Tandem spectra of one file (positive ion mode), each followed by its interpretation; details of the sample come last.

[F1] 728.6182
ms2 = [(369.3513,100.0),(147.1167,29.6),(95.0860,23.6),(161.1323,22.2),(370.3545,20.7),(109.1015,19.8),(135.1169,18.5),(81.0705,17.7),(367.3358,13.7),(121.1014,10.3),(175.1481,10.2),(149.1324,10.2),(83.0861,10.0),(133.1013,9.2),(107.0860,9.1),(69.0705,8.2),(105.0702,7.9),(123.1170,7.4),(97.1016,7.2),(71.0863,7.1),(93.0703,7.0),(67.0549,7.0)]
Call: Fragment formulas: 369.3513 C27H45+, 147.1167 C11H15+. Ion C46H82NO5+, likely [M+NH4]+ of C46H78O5; structure open. Elutes at 11.7 min.

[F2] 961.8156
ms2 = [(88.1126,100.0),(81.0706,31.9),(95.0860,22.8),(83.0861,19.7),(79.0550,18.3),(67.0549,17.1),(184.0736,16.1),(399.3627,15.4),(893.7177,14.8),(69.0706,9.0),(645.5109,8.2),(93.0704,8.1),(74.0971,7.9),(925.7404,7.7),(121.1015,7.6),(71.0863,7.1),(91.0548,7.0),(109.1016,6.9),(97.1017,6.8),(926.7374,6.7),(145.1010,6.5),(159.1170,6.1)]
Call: Tentative composition C58H109N2O8+. This ion alone may not settle the call. Elutes at 11.7 min.

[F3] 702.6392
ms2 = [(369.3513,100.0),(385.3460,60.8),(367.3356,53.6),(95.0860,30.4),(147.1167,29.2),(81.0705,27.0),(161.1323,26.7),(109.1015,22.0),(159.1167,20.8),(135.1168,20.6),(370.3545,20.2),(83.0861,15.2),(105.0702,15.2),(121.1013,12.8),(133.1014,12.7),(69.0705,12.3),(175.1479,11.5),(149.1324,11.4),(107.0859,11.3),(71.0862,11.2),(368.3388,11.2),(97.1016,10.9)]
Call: Ion C45H84NO4+, likely [M+NH4]+ of C45H80O4; structure open. Elutes at 11.7 min.
Ranked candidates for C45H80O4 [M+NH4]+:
CCCCCCCCCCCCCCCCC(O)C(=O)OC1CC(O)CC2=CCC3C4CCC(C(C)CCCC(C)C)C4(C)CCC3C21C: 0.07
CCCCCCCCC(O)C(O)CCCCCCCC(=O)OC1CCC2(C)C(=CCC3C2CCC2(C)C(C(C)CCCC(C)C)CCC32)C1: 0.04
CCCCCCCCC=CCCCCCCCC(=O)OC1CCC2(C)C3CCC4(C)C(C(C)CCCC(C)C)CCC4C3CCC2(OO)C1 (in silico): 0.03
none of these: 0.86

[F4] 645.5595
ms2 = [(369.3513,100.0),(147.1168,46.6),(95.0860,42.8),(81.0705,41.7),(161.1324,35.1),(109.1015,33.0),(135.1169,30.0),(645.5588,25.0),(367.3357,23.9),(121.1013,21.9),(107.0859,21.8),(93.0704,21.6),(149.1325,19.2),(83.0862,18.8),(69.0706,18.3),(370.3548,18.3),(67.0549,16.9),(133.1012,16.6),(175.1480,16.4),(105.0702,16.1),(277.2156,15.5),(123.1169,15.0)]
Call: Probably CE 18:4, C45H72O2, as [M+H]+. Elutes at 11.7 min.

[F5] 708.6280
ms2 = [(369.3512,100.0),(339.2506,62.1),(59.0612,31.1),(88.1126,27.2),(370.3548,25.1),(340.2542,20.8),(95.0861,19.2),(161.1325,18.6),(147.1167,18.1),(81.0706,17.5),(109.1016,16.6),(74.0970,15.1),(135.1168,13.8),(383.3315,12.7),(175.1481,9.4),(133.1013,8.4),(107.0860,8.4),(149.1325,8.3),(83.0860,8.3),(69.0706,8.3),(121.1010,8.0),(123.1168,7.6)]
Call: Composition C47H82NO3+; not identified further. Class: Steroids and steroid derivatives. This scan alone may not settle the call. Elutes at 11.7 min.

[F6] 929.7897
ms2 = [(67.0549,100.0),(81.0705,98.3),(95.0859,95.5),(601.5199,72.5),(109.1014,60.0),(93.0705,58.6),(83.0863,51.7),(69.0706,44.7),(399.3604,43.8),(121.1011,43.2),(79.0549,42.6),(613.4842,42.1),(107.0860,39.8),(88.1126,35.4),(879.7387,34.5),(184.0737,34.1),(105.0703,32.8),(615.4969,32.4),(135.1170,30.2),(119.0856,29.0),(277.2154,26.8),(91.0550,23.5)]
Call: Small ions: 95.0859 C7H11+, 81.0705 C6H9+, 67.0549 C5H7+. Elutes at 11.7 min.

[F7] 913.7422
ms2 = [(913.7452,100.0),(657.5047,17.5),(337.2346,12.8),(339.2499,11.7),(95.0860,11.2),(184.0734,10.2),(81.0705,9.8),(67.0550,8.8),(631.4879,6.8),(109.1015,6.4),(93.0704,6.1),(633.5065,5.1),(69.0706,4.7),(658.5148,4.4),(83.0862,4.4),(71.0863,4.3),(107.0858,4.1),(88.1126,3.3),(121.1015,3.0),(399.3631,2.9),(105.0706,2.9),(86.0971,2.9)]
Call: Small ions: 95.0860 C7H11+, 81.0705 C6H9+, 67.0550 C5H7+. Elutes at 11.6 min.

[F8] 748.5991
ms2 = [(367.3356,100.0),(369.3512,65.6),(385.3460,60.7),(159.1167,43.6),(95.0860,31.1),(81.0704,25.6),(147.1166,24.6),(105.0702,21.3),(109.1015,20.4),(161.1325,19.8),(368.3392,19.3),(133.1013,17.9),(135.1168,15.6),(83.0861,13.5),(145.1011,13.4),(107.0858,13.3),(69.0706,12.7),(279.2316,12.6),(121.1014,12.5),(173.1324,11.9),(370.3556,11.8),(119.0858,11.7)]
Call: Small ions: 105.0702 C8H9+, 95.0860 C7H11+, 81.0704 C6H9+. Ranked ion formulas (unconfirmed): C52H78NO2+ 0.12. Elutes at 11.7 min.

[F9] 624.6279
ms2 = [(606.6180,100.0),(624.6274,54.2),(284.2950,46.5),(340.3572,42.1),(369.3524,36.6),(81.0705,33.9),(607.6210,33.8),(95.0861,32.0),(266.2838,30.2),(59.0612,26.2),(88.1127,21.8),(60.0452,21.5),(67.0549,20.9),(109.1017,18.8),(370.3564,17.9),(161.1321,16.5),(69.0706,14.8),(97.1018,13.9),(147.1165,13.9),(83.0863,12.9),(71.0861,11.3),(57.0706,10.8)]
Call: Neutral losses: H2O to 606.6180. A weak lead: Cer 40:0;O2, C40H81NO3, [M+H]+. Elutes at 11.7 min.

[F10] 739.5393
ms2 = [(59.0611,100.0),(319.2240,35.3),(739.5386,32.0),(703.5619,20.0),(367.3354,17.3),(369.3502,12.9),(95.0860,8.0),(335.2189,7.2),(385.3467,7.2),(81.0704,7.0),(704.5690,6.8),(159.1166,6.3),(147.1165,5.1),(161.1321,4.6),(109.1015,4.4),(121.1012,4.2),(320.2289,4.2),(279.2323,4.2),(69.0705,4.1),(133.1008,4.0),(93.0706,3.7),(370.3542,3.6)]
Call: Small ions: 95.0860 C7H11+, 81.0704 C6H9+, 59.0611 C2H7N2+. Elutes at 11.6 min.

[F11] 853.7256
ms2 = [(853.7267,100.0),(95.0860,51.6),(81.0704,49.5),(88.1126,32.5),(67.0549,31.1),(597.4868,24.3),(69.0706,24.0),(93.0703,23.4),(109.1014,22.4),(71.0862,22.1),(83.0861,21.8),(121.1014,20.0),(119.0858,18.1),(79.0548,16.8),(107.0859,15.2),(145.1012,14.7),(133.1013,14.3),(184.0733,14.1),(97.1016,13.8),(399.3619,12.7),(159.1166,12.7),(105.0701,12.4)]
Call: Tentative composition C53H98NaO6+. This scan alone may not settle the call. Elutes at 11.7 min.

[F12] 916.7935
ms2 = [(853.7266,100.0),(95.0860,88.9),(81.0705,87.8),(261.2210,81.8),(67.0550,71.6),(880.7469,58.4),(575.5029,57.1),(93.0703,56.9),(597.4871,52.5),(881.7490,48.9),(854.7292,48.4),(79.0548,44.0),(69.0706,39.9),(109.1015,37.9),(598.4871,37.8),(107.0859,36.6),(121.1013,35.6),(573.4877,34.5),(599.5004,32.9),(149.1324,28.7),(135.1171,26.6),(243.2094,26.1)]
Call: Tentative composition C57H106NO7+. Elutes at 11.7 min.

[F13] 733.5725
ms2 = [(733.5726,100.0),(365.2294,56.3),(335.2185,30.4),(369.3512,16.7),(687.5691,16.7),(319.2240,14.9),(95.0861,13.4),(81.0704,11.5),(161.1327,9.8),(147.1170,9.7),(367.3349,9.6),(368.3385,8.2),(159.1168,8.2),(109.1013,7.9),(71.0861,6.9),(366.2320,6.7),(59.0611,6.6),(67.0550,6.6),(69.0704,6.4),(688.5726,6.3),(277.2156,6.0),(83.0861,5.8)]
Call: Neutral losses: CH2O2 to 687.5691. Ranked ion formulas (unconfirmed): C43H77N2O7+ 0.58. If right, neutral C43H76N2O7, [M+H]+. Assuming C43H77N2O7+: fragment formulas: 687.5691 C42H75N2O5+, 335.2185 C15H31N2O6+. Elutes at 11.7 min.

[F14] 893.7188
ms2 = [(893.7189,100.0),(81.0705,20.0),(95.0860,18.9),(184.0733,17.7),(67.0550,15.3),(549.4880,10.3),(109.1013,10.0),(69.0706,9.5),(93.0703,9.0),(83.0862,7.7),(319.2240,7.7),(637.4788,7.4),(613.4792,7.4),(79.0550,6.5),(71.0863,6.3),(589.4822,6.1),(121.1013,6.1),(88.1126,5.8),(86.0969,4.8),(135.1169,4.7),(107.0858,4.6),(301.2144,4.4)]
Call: Small ions: 95.0860 C7H11+, 81.0705 C6H9+, 67.0550 C5H7+. Elutes at 11.7 min.

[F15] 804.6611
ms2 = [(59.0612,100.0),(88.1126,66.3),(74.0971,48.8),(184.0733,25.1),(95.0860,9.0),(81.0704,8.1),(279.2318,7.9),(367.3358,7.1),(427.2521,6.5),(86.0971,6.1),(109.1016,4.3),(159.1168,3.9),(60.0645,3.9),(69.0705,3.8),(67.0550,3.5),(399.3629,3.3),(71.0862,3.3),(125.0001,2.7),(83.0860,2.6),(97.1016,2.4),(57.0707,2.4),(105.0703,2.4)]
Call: Small ions: 88.1126 C5H14N+, 74.0971 C4H12N+, 59.0612 C2H7N2+. Elutes at 11.7 min.

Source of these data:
Source: Homo sapiens
Study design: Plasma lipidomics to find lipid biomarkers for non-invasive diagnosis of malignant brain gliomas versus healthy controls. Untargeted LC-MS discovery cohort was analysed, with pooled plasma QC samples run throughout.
Material: plasma
Extract: chloroform/methanol (2:1)
Dataset: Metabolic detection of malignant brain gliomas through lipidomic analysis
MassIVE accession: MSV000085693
